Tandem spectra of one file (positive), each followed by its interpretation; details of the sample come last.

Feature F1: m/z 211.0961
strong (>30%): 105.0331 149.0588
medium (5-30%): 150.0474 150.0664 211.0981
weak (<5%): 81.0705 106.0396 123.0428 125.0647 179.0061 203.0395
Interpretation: [M+H]+ of C11H14O4, probably 2-(2-Hydroxyethoxy)ethyl benzoate, O=C(OCCOCCO)c1ccccc1. Likely class: Benzene and substituted derivatives. Confidence 0.75. Observed at 4.3 min.
Peak formulas, by exact mass: 211.0981 C11H15O4+ (precursor); 149.0588 C9H9O2+ (piece *CCOC(=O)c1ccccc1); 105.0331 C7H5O+ benzoyl; 81.0705 C6H9+
Structure candidates for C11H14O4 [M+H]+, most likely first: 2-(2-Hydroxyethoxy)ethyl benzoate, O=C(OCCOCCO)c1ccccc1 (0.75); something else (0.25)

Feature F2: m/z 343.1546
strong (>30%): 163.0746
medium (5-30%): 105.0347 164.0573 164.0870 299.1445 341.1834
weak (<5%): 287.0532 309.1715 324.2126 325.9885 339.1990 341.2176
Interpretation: [M+H]+ of C20H22O5; a weak lead is Di(propylene glycol) dibenzoate, CC(COCC(C)OC(=O)c1ccccc1)OC(=O)c1ccccc1 or something close to it. A better scan would help confirm this. Confidence 0.69. Observed at 4.3 min.
Peak formulas, by exact mass: 163.0746 C10H11O2+; 105.0347 C7H5O+
Structure candidates for C20H22O5 [M+H]+, most likely first: Di(propylene glycol) dibenzoate, CC(COCC(C)OC(=O)c1ccccc1)OC(=O)c1ccccc1 (0.35); 2-(2-benzoyloxypropoxy)propyl benzoate, CC(COC(=O)c1ccccc1)OCC(C)OC(=O)c1ccccc1 (0.05); 3-(3-benzoyloxypropoxy)propyl benzoate, O=C(OCCCOCCCOC(=O)c1ccccc1)c1ccccc1 (0.04); something else (0.56)

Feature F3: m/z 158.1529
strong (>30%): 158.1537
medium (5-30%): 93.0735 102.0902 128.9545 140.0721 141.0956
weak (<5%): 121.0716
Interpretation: Ion formula probably C9H20NO+. Observed at 4.4 min.

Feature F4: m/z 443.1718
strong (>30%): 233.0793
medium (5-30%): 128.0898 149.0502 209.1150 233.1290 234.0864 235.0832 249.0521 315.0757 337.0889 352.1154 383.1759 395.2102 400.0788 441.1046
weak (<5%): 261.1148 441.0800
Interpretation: Ion formula probably C22H28NaO8+. A better scan would help confirm this. Confidence 0.80. Observed at 4.4 min.
Peak formulas, by exact mass: 249.0521 C14H10NaO3+

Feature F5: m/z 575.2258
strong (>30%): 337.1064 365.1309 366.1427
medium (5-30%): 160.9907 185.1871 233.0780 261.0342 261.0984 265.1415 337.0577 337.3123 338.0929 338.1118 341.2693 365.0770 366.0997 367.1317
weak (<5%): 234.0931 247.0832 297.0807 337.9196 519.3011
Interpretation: Ion C31H36NaO9+, likely [M+Na]+ of C31H36O9; structure open. A better scan would help confirm this. Confidence 0.74. Observed at 4.4 min.
Peak formulas, by exact mass: 367.1317 C23H20NaO3+; 337.0577 C15H13O9+; 261.0984 C11H17O7+; 247.0832 C10H15O7+; 233.0780 C11H14NaO4+

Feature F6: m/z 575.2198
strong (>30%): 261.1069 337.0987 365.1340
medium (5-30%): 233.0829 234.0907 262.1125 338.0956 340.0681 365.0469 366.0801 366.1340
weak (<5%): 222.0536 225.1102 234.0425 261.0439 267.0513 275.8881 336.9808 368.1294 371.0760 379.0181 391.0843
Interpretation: Ion C31H36NaO9+, likely [M+Na]+ of C31H36O9; structure open. Confidence 0.75. Observed at 4.5 min.
Peak formulas, by exact mass: 365.1340 C20H22NaO5+; 267.0513 C12H11O7+; 233.0829 C13H13O4+

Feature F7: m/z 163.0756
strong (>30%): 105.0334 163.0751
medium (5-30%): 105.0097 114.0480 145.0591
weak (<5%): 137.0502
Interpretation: Ion C10H11O2+, likely [M+H]+ of C10H10O2; structure open. Confidence 0.84. Observed at 4.5 min.
Peak formulas, by exact mass: 163.0751 C10H11O2+ (precursor); 105.0334 C7H5O+ (C3H6O lost)
Structure candidates for C10H10O2 [M+H]+, most likely first: Allyl benzoate, C=CCOC(=O)c1ccccc1 (0.34); Benzoylacetone, CC(=O)CC(=O)c1ccccc1 (0.11); 1-(7-methoxycyclohepta-1,3,4,6-tetraen-1-yl)ethanone, COC1=CC=C=CC=C1C(C)=O (0.06); something else (0.49)

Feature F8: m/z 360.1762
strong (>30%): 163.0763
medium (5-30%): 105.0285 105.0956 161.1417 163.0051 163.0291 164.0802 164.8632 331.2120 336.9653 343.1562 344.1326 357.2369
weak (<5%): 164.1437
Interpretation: Ion formula C20H26NO5+; adduct and structure open. A better scan would help confirm this. Confidence 0.95. Observed at 4.5 min.
Peak formulas, by exact mass: 343.1562 C20H23O5+ (NH3 lost); 164.1437 C11H18N+; 163.0763 C10H11O2+

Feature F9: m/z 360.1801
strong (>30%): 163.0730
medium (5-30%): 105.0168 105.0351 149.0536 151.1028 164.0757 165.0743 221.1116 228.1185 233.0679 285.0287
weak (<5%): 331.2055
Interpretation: Ion formula C20H26NO5+; adduct and structure open. A better scan would help confirm this. Much of the strong signal is not assigned to this ion. Observed at 4.5 min.

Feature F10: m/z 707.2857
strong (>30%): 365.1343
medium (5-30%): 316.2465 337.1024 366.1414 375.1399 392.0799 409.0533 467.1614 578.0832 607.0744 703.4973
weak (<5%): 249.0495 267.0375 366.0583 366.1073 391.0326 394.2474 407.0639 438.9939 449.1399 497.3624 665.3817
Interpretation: No formula scored well. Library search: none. Observed at 4.5 min.

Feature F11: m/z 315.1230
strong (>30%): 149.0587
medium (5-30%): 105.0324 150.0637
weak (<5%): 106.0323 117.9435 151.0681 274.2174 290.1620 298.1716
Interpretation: [M+H]+ of C18H18O5, probably Diethylene glycol dibenzoate, O=C(OCCOCCOC(=O)c1ccccc1)c1ccccc1. A better scan would help confirm this. Confidence 0.85. Observed at 4.6 min.
Peak formulas, by exact mass: 149.0587 C9H9O2+ (piece *CCOC(=O)c1ccccc1); 105.0324 C7H5O+ benzoyl
Structure candidates for C18H18O5 [M+H]+, most likely first: Diethylene glycol dibenzoate, O=C(OCCOCCOC(=O)c1ccccc1)c1ccccc1 (0.85); something else (0.15)

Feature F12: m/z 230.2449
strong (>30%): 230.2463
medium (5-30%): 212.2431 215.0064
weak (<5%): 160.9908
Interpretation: Ion formula probably C14H32NO+. A better scan would help confirm this. Observed at 4.8 min.

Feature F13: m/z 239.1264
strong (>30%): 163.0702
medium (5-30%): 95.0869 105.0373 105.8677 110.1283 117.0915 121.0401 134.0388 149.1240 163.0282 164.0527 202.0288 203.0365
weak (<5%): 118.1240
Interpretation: Ion formula C13H19O4+; adduct and structure open. A better scan would help confirm this. Much of the strong signal is not assigned to this ion. Observed at 4.8 min.

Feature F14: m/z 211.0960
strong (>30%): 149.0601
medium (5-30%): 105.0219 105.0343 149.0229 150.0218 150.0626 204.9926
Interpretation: [M+H]+ of C11H14O4, probably 2-(2-Hydroxyethoxy)ethyl benzoate, O=C(OCCOCCO)c1ccccc1. Likely class: Benzene and substituted derivatives. Confidence 0.73. Observed at 4.8 min.
Peak formulas, by exact mass: 149.0601 C9H9O2+ (piece *CCOC(=O)c1ccccc1); 149.0229 C8H5O3+ (C3H10O lost); 105.0343 C7H5O+ benzoyl
Structure candidates for C11H14O4 [M+H]+, most likely first: 2-(2-Hydroxyethoxy)ethyl benzoate, O=C(OCCOCCO)c1ccccc1 (0.73); something else (0.27)

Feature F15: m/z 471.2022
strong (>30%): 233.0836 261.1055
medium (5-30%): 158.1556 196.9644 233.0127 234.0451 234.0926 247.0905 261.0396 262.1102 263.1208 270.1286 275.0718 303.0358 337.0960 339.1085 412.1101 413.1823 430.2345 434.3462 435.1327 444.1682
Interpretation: Ion formula probably C24H32NaO8+. A better scan would help confirm this. Much of the strong signal is not assigned to this ion. Observed at 4.9 min.

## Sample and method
Instrument: maXis
Sample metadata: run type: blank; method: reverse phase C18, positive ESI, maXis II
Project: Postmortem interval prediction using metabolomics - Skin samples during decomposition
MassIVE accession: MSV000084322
